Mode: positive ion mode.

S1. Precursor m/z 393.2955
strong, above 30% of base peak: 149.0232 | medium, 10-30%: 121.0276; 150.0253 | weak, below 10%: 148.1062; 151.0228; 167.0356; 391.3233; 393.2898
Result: Best ion formula, uncertain: C22H42NaO4+. The call may need more than this one scan. It comes off at 583 s.

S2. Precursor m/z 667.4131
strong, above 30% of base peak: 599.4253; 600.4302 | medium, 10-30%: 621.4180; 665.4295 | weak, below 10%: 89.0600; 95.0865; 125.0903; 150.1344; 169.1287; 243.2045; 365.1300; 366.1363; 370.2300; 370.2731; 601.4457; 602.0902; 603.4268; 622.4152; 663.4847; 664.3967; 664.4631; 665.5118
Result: Best ion formula, uncertain: C38H60NaO8+. This scan alone may not settle the call. It comes off at 584 s.
Fragment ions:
603.4268: C36H59O7+ (C2HNaO lost)

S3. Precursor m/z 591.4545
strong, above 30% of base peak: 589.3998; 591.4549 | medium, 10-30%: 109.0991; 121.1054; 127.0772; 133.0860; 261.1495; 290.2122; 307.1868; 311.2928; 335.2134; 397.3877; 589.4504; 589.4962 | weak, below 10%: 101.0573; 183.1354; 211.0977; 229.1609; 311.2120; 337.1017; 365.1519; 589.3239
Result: Best ion formula, uncertain: C34H64NaO6+. This scan alone may not settle the call. It comes off at 591 s.

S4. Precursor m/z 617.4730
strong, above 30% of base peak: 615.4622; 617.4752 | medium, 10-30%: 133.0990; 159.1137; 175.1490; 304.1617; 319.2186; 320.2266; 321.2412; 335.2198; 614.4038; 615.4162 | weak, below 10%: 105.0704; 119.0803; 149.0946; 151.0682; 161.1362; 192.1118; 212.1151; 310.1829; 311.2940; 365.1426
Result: Best ion formula, uncertain: C36H66NaO6+. This scan alone may not settle the call. It comes off at 594 s.

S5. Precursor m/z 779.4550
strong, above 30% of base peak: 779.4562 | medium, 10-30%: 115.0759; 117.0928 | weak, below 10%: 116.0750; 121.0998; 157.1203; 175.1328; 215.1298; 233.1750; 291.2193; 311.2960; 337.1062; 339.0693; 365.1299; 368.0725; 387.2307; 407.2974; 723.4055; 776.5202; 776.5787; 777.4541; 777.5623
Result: Best ion formula, uncertain: C44H69NaO8P+. Another ion of the same compound would help confirm this. It comes off at 595 s.

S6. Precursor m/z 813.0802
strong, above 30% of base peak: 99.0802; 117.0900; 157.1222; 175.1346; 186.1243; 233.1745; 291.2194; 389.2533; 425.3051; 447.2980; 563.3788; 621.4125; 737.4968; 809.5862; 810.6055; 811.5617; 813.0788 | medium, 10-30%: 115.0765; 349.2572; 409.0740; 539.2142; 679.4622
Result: By mass alone: 157.1222 C9H17O2+, 99.0802 C6H11O+. It comes off at 597 s.

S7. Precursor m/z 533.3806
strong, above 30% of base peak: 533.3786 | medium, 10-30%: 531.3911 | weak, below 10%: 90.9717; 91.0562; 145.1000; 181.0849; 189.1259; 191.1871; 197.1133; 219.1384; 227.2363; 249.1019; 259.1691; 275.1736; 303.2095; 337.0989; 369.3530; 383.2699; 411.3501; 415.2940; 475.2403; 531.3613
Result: Best ion formula, uncertain: C30H54NaO6+. Another ion of the same compound would help confirm this. It comes off at 600 s.

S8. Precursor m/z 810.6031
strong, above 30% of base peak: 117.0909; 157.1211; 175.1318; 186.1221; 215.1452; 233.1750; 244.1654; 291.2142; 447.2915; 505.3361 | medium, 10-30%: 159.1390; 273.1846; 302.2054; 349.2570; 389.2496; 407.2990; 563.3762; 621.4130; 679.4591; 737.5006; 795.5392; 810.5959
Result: Tentatively the lipid PC 38:4 (C46H84NO8P, [M+H]+). This scan alone may not settle the call. It comes off at 601 s.
Fragment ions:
621.4130: C35H60NO6P+•
291.2142: C15H31O5+
273.1846: C18H25O2+
233.1750: C12H25O4+
175.1318: C9H19O3+
157.1211: C9H17O2+
117.0909: C6H13O2+

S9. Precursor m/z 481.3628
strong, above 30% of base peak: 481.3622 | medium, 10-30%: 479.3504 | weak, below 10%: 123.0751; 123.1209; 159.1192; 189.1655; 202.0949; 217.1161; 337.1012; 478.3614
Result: Best ion formula, uncertain: C30H50NaO3+. Another ion of the same compound would help confirm this. It comes off at 603 s.

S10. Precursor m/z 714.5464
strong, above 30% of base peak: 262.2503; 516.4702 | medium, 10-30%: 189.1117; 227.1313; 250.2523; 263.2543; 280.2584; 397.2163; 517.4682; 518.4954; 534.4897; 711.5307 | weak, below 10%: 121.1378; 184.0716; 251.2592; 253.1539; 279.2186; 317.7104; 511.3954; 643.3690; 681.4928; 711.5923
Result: Best ion formula, uncertain: C40H76NO9+. It comes off at 604 s.

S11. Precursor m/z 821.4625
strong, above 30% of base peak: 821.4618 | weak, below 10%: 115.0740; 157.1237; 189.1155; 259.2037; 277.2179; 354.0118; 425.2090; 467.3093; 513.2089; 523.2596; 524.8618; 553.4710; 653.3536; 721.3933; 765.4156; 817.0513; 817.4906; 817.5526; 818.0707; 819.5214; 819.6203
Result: Best ion formula, uncertain: C42H70NaO14+. This scan alone may not settle the call. It comes off at 605 s.

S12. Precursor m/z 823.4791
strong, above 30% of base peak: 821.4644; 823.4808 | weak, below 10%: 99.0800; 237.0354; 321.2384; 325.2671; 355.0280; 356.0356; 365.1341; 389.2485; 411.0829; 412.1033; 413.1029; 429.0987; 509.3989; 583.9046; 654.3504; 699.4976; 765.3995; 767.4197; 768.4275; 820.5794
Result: Best ion formula, uncertain: C42H72NaO14+. This scan alone may not settle the call. It comes off at 608 s.

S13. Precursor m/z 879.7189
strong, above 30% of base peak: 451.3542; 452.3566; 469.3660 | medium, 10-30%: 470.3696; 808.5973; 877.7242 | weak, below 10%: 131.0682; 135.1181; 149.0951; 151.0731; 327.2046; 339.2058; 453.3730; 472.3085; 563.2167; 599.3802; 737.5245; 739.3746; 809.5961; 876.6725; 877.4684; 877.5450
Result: Best ion formula, uncertain: C58H96NaO4+. This scan alone may not settle the call. It comes off at 608 s.
Fragment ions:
453.3730: C31H49O2+
151.0731: C7H12NaO2+
149.0951: C10H13O+

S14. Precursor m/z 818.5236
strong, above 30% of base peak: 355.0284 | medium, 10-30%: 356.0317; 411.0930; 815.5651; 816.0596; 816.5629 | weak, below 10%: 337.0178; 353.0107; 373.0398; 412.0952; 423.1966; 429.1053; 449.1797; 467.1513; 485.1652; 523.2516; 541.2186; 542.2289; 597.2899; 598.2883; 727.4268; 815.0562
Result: Best ion formula, uncertain: C42H76NO14+. Another ion of the same compound would help confirm this. It comes off at 611 s.
Fragment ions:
355.0284: C14H11O11+
337.0178: C14H9O10+

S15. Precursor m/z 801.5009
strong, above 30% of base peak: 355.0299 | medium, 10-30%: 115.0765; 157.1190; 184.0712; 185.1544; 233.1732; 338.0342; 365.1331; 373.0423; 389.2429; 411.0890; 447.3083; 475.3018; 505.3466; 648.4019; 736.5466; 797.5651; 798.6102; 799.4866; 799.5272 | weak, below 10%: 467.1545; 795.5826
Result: Best ion formula, uncertain: C42H73O14+. This scan alone may not settle the call. It comes off at 611 s.

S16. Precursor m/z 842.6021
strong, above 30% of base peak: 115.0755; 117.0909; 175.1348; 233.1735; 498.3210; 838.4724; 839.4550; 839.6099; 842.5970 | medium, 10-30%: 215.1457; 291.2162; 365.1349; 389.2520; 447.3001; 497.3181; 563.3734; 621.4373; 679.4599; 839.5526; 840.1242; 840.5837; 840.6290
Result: By mass alone: 117.0909 C6H13O2+, 115.0755 C6H11O2+. It comes off at 612 s.

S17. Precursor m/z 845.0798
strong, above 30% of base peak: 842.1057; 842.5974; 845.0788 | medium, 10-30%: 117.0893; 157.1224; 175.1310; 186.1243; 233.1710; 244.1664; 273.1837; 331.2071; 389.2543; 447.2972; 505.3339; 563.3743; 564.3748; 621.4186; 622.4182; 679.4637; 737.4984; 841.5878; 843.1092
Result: By mass alone: 157.1224 C9H17O2+. It comes off at 614 s.

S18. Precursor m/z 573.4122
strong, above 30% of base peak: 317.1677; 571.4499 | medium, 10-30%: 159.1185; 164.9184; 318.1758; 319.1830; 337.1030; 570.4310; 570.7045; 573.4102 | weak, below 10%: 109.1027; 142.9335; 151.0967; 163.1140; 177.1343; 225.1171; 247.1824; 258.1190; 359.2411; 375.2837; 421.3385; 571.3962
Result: Best ion formula, uncertain: C33H58NaO6+. This scan alone may not settle the call. Much of the strong signal is not assigned to this ion. It comes off at 614 s.

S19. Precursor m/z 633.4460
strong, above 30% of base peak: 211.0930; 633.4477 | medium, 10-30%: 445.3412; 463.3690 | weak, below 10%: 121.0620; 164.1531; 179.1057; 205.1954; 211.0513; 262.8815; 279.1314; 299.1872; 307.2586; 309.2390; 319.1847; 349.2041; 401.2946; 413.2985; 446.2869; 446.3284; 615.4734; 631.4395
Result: Best ion formula, uncertain: C39H62NaO5+. Another ion of the same compound would help confirm this. It comes off at 617 s.

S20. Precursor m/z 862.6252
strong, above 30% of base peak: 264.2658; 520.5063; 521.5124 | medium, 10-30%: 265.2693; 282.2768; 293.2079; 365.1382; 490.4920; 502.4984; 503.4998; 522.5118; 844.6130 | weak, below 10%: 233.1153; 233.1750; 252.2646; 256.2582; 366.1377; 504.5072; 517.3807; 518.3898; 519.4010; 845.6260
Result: Probably Hex2Cer 34:1;O2, C46H87NO13, as [M+H]+. This scan alone may not settle the call. It comes off at 621 s.
Fragment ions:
844.6130: C46H86NO12+ (H2O lost)
520.5063: C34H66NO2+
502.4984: C34H64NO+
366.1377: C14H24NO10+
365.1382: C22H21O5+
282.2768: C18H36NO+
233.1750: C12H25O4+
233.1153: C14H17O3+

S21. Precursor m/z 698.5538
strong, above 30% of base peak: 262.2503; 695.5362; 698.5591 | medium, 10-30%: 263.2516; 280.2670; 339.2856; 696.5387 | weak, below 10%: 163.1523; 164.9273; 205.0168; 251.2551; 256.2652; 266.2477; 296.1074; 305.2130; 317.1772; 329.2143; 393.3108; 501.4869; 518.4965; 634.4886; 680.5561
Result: The ion is C40H76NO8+. It comes off at 624 s.

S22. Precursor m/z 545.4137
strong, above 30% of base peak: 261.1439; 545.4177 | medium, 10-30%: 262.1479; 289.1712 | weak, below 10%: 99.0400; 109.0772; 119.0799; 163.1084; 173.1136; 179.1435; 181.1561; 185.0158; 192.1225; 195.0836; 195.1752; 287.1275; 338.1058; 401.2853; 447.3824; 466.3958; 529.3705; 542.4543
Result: Best ion formula, uncertain: C32H58NaO5+. This scan alone may not settle the call. It comes off at 628 s.

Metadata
Sample origin: Homo sapiens
Instrument: maXis
Study design: Swab samples from pediatric cystic fibrosis patients were profiled by LC-MS/MS for metabolomics.
Method: maXis LC-MS/MS
Clinical group: pediatric cystic fibrosis
Dataset: Pediatric CF samples
Tags: Cystic fibrosis, pediatric
